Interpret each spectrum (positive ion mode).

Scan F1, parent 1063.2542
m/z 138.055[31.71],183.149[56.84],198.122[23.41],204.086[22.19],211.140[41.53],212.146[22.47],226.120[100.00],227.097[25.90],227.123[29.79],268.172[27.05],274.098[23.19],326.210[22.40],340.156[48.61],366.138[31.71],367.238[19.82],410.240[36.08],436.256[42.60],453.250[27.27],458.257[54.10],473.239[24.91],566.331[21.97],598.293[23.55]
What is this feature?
Unknown. Retention time: 4.9 min.

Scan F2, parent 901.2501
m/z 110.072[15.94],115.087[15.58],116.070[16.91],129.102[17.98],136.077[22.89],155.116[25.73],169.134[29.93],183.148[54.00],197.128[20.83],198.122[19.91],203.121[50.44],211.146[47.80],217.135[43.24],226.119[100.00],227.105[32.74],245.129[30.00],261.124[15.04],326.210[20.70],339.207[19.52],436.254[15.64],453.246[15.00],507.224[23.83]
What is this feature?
Small ions: 116.070 C5H10NO2+, 115.087 C5H11N2O+. Retention time: 4.8 min.

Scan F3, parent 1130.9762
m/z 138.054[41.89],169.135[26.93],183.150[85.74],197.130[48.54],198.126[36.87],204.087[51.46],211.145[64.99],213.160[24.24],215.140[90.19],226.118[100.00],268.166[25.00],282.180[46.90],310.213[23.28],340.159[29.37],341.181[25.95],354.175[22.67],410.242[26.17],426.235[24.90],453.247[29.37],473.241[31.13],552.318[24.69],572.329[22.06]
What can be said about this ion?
Small ions: 169.135 C9H17N2O+. Retention time: 4.7 min.

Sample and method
Organism or sample type: Homo sapiens
MS platform: maXis
Study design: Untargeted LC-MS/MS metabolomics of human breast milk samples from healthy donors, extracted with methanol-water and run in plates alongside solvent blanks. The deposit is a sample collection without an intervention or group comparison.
Extract: methanol-water (4:1)
Material: breast milk
Method: positive ESI, C18 RP-UPLC, maXis Impact, 10 uL injection
Clinical group: healthy
Keywords: breast milk, GNPS, SEED CMI
